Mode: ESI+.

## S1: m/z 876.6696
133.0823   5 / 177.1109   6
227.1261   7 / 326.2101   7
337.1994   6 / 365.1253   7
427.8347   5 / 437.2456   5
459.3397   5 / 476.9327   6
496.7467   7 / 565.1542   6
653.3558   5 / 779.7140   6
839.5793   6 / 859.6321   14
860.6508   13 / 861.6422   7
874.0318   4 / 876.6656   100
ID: Best ion formula, uncertain: C44H94NO15+. A better scan would help confirm this. Elutes at 468 s.

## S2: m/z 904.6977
109.0993   3 C8H13+ / 115.1130   11 C7H15O+
123.1143   3 C9H15+ / 133.0860   3 C6H13O3+
173.1532   14 C10H21O2+ / 174.1543   5
175.1505   4 / 175.1794   3
231.1966   10 / 310.2268   3
347.2787   8 C19H39O5+ / 349.2538   3
405.3204   3 C22H45O6+ / 424.3258   3 C21H46NO7+
539.4067   3 C28H59O9+ / 858.5867   3
885.6509   5 / 887.6548   6 C46H95O15+ (loss of NH3)
888.6553   7 C45H94NO15+ (loss of CH4) / 889.7106   3
902.6824   48 / 904.6918   100 C46H98NO15+ precursor
ID: Best ion formula, uncertain: C46H98NO15+. Another ion of the same compound would help confirm this. Estimated probability 0.68. Elutes at 473 s.

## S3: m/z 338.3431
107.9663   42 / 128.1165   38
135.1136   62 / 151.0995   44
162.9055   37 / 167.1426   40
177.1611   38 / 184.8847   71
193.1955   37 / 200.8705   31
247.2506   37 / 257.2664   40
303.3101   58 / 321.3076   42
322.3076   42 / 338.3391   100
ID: Best ion formula, uncertain: C22H44NO+. A better scan would help confirm this. Elutes at 505 s.

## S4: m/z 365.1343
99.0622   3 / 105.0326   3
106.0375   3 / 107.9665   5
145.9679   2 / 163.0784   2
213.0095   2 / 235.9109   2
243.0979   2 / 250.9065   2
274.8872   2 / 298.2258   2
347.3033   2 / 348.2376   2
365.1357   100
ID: Composition C20H22NaO5+; not identified further. Another ion of the same compound would help confirm this. Elutes at 523 s.

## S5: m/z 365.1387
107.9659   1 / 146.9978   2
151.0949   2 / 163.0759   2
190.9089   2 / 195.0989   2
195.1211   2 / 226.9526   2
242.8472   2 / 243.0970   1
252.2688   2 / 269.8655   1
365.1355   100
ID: Best ion formula, uncertain: C20H22NaO5+. A better scan would help confirm this. Elutes at 524 s.

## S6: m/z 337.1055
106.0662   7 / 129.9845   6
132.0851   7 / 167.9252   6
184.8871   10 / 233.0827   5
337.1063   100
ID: Composition C18H18NaO5+; not identified further. Another ion of the same compound would help confirm this. Elutes at 553 s.

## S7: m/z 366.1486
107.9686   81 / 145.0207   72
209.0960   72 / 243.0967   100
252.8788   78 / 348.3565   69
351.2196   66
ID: Best ion formula, uncertain: C16H25NNaO7+. Another ion of the same compound would help confirm this. Elutes at 570 s.

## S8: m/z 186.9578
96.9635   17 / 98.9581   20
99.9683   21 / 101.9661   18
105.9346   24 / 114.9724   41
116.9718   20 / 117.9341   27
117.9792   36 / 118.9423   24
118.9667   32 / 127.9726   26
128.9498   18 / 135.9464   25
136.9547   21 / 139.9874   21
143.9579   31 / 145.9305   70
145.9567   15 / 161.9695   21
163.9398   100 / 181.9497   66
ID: Likely inorganic or metal-containing ion. A better scan would help confirm this. Estimated probability 0.75. Elutes at 597 s.

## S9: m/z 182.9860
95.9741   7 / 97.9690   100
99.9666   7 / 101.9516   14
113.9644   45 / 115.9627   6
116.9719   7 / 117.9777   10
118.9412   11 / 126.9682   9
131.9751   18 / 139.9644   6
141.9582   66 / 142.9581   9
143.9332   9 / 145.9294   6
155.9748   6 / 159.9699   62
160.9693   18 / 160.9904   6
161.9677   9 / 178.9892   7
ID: Likely inorganic or metal-containing ion. Estimated probability 0.80. Elutes at 599 s.

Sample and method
Organism: Homo sapiens
Mass spectrometer: maXis
Study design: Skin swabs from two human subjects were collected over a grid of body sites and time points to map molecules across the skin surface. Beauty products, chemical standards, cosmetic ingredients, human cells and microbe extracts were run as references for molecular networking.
This injection: material: skin swab
Dataset: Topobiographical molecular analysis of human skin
